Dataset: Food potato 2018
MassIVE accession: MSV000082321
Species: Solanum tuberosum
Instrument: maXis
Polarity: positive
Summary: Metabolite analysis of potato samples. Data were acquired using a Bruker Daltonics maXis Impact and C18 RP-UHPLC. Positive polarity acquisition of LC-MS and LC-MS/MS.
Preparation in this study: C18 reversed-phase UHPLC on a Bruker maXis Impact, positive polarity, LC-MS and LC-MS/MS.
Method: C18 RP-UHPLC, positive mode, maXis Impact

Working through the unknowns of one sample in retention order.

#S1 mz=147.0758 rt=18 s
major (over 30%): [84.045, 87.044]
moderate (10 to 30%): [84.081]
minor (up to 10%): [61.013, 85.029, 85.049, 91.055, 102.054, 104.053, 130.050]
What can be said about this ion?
C5H11N2O3+; most likely C5H10N2O3 as [M+H]+. No structure assigned. This scan alone may not settle the call.
Structure candidates for C5H10N2O3 [M+H]+, most likely first: Glutamine, NC(=O)CCC(N)C(=O)O: 18% | other: 82%

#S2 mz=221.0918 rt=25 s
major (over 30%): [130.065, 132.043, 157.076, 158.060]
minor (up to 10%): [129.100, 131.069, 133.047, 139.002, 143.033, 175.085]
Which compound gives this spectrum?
Losses from the precursor: CH2O2 + H2O to 157.076. [M+H]+ of C11H12N2O3; best candidate, uncertain: Oxindolylalanine, NC(CC1C(=O)Nc2ccccc21)C(=O)O.
Structure candidates for C11H12N2O3 [M+H]+, most likely first: Oxindolylalanine, NC(CC1C(=O)Nc2ccccc21)C(=O)O: 54% | 2-amino-3-(3-hydroxyindol-3-yl)propanoic acid, NC(CC1(O)C=Nc2ccccc21)C(=O)O: 3% | NC1CC2(O)C(O)c3ccccc3N2C1=O (in silico): 3% | other: 40%

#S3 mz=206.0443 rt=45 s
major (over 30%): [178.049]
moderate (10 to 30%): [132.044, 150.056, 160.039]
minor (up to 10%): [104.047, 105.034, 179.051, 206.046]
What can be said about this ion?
Losses from the precursor: CO to 178.049, CH2O2 to 160.039, C2H2O3 to 132.044. [M+H]+ of C10H7NO4; best candidate, uncertain: xanthurenic acid, O=C(O)c1cc(O)c2cccc(O)c2n1.
Structure candidates for C10H7NO4 [M+H]+, most likely first: xanthurenic acid, O=C(O)c1cc(O)c2cccc(O)c2n1: 66% | 6-hydroxykynurenic acid, O=C(O)c1cc(=O)c2cc(O)ccc2[nH]1: 4% | other: 30%

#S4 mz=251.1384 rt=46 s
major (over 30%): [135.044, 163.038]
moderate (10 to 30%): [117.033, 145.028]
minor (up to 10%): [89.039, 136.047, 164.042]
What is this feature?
[M+H]+ of C13H18N2O3, probably Caffeoyl putrescin, NCCCCNC(=O)C=Cc1ccc(O)c(O)c1. Likely class: Cinnamic acids and derivatives.
Structure candidates for C13H18N2O3 [M+H]+, most likely first: Caffeoyl putrescin, NCCCCNC(=O)C=Cc1ccc(O)c(O)c1: 88% | other: 12%

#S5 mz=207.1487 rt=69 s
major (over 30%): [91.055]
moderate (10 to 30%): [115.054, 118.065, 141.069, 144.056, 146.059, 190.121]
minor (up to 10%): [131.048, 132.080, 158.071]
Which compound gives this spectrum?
Losses from the precursor: NH3 to 190.121. C12H19N2O+; most likely C12H18N2O as [M+H]+. No structure assigned. This scan alone may not settle the call.
Structure candidates for C12H18N2O [M+H]+, most likely first: N-(4-aminobutyl)-2-phenylacetamide, NCCCCNC(=O)Cc1ccccc1 (in silico): 15% | other: 85%

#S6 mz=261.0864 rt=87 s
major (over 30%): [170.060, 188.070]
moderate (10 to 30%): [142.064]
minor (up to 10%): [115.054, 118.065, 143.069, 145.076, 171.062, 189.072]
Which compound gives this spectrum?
[M+H]+ of C13H12N2O4; best candidate, uncertain: O=C(O)C1Cc2c([nH]c3ccccc23)C(C(=O)O)N1.
Structure candidates for C13H12N2O4 [M+H]+, most likely first: O=C(O)C1Cc2c([nH]c3ccccc23)C(C(=O)O)N1: 59% | other: 41%

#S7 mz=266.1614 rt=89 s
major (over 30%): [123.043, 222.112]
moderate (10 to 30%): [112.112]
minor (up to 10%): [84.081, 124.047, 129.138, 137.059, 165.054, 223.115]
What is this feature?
Fragments with one fitting formula: 129.138 C7H17N2+, 112.112 C7H14N+. No formula scored well. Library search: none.

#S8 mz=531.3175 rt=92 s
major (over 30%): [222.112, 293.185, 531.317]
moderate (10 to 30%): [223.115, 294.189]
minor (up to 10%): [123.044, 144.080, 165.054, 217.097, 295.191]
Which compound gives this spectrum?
[M+H]+ of C28H42N4O6, probably Kukoamine A, O=C(CCc1ccc(O)c(O)c1)NCCCNCCCCNCCCNC(=O)CCc1ccc(O)c(O)c1. This scan alone may not settle the call.
Structure candidates for C28H42N4O6 [M+H]+, most likely first: Kukoamine A, O=C(CCc1ccc(O)c(O)c1)NCCCNCCCCNCCCNC(=O)CCc1ccc(O)c(O)c1: 76% | Kukoamine B, NCCCN(CCCCNCCCNC(=O)CCc1ccc(O)c(O)c1)C(=O)CCc1ccc(O)c(O)c1: 12% | other: 12%

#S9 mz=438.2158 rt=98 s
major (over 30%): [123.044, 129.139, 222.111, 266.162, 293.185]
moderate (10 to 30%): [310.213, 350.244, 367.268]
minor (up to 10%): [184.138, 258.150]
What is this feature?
Fragments with one fitting formula: 129.139 C7H17N2+. No formula scored well. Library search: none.

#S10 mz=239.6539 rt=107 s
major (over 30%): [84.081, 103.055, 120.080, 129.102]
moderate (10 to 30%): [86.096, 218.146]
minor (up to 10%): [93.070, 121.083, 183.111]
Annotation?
No formula scored well. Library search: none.

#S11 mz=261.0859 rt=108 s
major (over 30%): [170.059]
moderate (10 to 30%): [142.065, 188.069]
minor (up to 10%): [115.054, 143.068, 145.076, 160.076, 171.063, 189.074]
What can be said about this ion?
[M+H]+ of C13H12N2O4; best candidate, uncertain: O=C(O)C1Cc2c([nH]c3ccccc23)C(C(=O)O)N1.
Structure candidates for C13H12N2O4 [M+H]+, most likely first: O=C(O)C1Cc2c([nH]c3ccccc23)C(C(=O)O)N1: 59% | other: 41%

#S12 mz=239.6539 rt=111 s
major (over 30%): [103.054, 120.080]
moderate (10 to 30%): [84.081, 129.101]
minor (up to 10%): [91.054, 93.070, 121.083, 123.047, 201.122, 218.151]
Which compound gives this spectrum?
No formula scored well. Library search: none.

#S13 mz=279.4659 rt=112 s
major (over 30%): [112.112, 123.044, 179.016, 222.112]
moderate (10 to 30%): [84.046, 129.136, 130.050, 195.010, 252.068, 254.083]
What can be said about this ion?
No formula scored well. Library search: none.

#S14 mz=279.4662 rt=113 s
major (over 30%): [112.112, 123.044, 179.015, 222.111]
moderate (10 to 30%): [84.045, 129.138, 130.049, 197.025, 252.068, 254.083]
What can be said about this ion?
No formula scored well. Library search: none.

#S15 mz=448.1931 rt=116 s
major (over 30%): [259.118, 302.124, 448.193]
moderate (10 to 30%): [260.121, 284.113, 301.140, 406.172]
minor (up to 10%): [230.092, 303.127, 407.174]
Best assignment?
[M+H]+ of C19H25N7O6; best candidate, uncertain: NC1=NC2NCC(CNc3ccc(C(=O)NC(CCC(=O)O)C(=O)O)cc3)NC2C(=O)N1.
Structure candidates for C19H25N7O6 [M+H]+, most likely first: NC1=NC2NCC(CNc3ccc(C(=O)NC(CCC(=O)O)C(=O)O)cc3)NC2C(=O)N1: 59% | other: 41%

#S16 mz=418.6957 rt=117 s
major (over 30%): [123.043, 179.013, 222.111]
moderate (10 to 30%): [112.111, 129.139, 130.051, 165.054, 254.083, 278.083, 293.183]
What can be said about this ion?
Fragments with one fitting formula: 129.139 C7H17N2+, 112.111 C7H14N+. No formula scored well. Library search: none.

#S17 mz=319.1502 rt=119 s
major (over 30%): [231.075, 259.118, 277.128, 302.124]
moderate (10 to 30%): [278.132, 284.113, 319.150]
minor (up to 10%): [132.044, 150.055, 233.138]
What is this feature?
Losses from the precursor: NH3 to 302.124, H2O + NH3 to 284.113. Ion formula probably C14H19N6O3+. This scan alone may not settle the call.

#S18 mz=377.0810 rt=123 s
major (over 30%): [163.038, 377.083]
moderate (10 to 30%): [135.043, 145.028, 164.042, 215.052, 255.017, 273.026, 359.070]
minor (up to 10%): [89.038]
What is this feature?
Losses from the precursor: H2O to 359.070. [M+Na]+ of C16H18O9; best candidate, uncertain: Chlorogenic Acid, O=C(C=Cc1ccc(O)c(O)c1)OC1CC(O)(C(=O)O)CC(O)C1O.
Structure candidates for C16H18O9 [M+Na]+, most likely first: Chlorogenic Acid, O=C(C=Cc1ccc(O)c(O)c1)OC1CC(O)(C(=O)O)CC(O)C1O: 55% | Cryptochlorogenic acid, O=C(C=Cc1ccc(O)c(O)c1)OC1C(O)CC(O)(C(=O)O)CC1O: 13% | 1-Caffeoylquinic acid, O=C(C=Cc1ccc(O)c(O)c1)OC1(C(=O)O)CC(O)C(O)C(O)C1: 5% | other: 27%

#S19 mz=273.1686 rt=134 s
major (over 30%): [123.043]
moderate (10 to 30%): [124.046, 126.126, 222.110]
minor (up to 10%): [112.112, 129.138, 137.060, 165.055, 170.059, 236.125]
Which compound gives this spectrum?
Fragments with one fitting formula: 126.126 C8H16N+, 112.112 C7H14N+. No formula scored well. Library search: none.

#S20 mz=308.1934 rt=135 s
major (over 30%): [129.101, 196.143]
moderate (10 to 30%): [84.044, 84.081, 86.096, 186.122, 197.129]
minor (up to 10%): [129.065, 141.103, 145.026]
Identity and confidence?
Fragments with one fitting formula: 86.096 C5H12N+, 84.081 C5H10N+, 84.044 C4H6NO+. Often a marker: 86.096 (leucine or isoleucine immonium), 84.081 (lysine or pipecolate immonium); isomers are possible. No formula scored well. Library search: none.

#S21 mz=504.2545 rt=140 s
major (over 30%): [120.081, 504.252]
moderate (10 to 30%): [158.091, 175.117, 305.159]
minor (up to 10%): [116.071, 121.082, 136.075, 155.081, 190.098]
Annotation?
C23H34N7O6+; most likely C23H33N7O6 as [M+H]+. No structure assigned.
Structure candidates for C23H33N7O6 [M+H]+, most likely first: CC(NC(=O)C1CCC(=O)N1)C(=O)NC(Cc1ccccc1)C(=O)NC(CCCNC(=N)N)C(=O)O (in silico): 22% | other: 78%

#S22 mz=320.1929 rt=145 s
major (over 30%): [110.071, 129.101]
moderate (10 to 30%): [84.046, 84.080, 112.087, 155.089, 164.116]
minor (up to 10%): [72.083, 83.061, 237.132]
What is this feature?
Fragments with one fitting formula: 84.080 C5H10N+, 84.046 C4H6NO+, 83.061 C4H7N2+. Often a marker: 84.080 (lysine or pipecolate immonium); isomers are possible. No formula scored well. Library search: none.

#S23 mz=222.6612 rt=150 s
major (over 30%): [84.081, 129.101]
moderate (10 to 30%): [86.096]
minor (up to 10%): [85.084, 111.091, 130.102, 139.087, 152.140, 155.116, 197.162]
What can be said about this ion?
No formula scored well. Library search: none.

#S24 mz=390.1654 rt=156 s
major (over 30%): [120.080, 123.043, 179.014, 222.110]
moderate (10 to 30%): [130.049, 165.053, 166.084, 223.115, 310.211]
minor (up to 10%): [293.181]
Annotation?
Losses from the precursor: SO3 to 310.211. No formula scored well. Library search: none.

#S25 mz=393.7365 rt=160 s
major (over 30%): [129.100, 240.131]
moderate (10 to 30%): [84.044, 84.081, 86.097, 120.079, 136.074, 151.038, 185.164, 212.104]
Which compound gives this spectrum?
Fragments with one fitting formula: 86.097 C5H12N+, 84.081 C5H10N+, 84.044 C4H6NO+. Often a marker: 86.097 (leucine or isoleucine immonium), 84.081 (lysine or pipecolate immonium); isomers are possible. No formula scored well. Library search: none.

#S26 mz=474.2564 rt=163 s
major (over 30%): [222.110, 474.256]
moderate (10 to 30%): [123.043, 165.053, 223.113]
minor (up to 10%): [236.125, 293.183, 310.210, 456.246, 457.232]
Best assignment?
[M+H]+ of C25H35N3O6, probably Di-dihydrocaffeoyl spermidine, O=C(CCc1ccc(O)c(O)c1)NCCCCNCCCNC(=O)CCc1ccc(O)c(O)c1. Likely class: Phenols.
Structure candidates for C25H35N3O6 [M+H]+, most likely first: Di-dihydrocaffeoyl spermidine, O=C(CCc1ccc(O)c(O)c1)NCCCCNCCCNC(=O)CCc1ccc(O)c(O)c1: 80% | NCCCCN(CCCNC(=O)CCc1ccc(O)c(O)c1)C(=O)CCc1ccc(O)c(O)c1: 6% | NCCCNCCCCN(C(=O)CCc1ccc(O)c(O)c1)C(=O)CCc1ccc(O)c(O)c1: 3% | NCCCN(CCCCNC(=O)CCc1ccc(O)c(O)c1)C(=O)CCc1ccc(O)c(O)c1: 3% | other: 8%

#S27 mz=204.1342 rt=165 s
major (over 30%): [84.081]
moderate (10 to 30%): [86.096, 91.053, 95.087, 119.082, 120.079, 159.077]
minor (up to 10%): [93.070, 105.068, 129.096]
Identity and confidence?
Losses from the precursor: C2H7N to 159.077. C8H18N3O3+; most likely C8H17N3O3 as [M+H]+. No structure assigned.
Structure candidates for C8H17N3O3 [M+H]+, most likely first: GK dipeptide, NCCCCC(NC(=O)CN)C(=O)O: 30% | lysylglycine, NCCCCC(N)C(=O)NCC(=O)O: 4% | other: 66%

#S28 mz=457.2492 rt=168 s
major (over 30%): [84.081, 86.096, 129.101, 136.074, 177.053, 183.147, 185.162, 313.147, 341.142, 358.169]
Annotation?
Fragments with one fitting formula: 86.096 C5H12N+, 84.081 C5H10N+. Often a marker: 86.096 (leucine or isoleucine immonium), 84.081 (lysine or pipecolate immonium); isomers are possible. No formula scored well. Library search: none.

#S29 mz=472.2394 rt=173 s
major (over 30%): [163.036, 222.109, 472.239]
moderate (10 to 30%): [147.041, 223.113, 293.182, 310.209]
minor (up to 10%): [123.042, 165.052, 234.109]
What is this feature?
[M+H]+ of C25H33N3O6; best candidate, uncertain: O=C(C=Cc1ccc(O)c(O)c1)NCCCCNCCCNC(=O)CCc1ccc(O)c(O)c1.
Structure candidates for C25H33N3O6 [M+H]+, most likely first: O=C(C=Cc1ccc(O)c(O)c1)NCCCCNCCCNC(=O)CCc1ccc(O)c(O)c1: 61% | other: 39%

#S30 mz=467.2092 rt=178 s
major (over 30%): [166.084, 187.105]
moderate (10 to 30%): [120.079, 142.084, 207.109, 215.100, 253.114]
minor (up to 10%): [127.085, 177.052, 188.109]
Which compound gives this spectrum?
C21H31N4O8+; most likely C21H30N4O8 as [M+H]+. No structure assigned.
Structure candidates for C21H30N4O8 [M+H]+, most likely first: CC(C)C(NC(=O)C(N)CC(=O)O)C(=O)NC(CO)C(=O)NC(Cc1ccccc1)C(=O)O (in silico): 17% | O=CNC(CCCCNCC(=O)O)C(=O)NC(CO)C(=O)NC(Cc1ccccc1)C(=O)O (in silico): 3% | other: 80%

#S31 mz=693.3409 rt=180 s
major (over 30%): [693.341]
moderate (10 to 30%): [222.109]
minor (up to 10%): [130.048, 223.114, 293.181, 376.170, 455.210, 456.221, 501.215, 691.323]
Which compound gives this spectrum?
Ion formula probably C37H49N4O9+. This scan alone may not settle the call.
Structure candidates for C37H48N4O9 [M+H]+, most likely first: O=C(C=Cc1ccc(O)c(O)c1)NCCCN(CCCCNCCCNC(=O)CCc1ccc(O)c(O)c1)C(=O)CCc1ccc(O)c(O)c1: 39% | other: 61%

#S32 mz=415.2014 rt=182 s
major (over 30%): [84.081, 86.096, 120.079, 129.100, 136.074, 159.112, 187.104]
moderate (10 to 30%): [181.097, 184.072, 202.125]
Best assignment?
Fragments with one fitting formula: 86.096 C5H12N+, 84.081 C5H10N+. Often a marker: 84.081 (lysine or pipecolate immonium); isomers are possible. No formula scored well. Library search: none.

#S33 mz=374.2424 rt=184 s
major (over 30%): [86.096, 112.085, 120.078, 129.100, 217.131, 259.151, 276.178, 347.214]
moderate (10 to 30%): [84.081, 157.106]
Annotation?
Fragments with one fitting formula: 86.096 C5H12N+, 84.081 C5H10N+. Often a marker: 86.096 (leucine or isoleucine immonium), 84.081 (lysine or pipecolate immonium); isomers are possible. No formula scored well. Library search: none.

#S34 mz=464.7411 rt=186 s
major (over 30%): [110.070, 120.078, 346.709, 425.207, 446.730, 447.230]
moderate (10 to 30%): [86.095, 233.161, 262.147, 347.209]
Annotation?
Losses from the precursor: H2O to 446.730. Fragments with one fitting formula: 86.095 C5H12N+. Often a marker: 86.095 (leucine or isoleucine immonium); isomers are possible. No formula scored well. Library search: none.
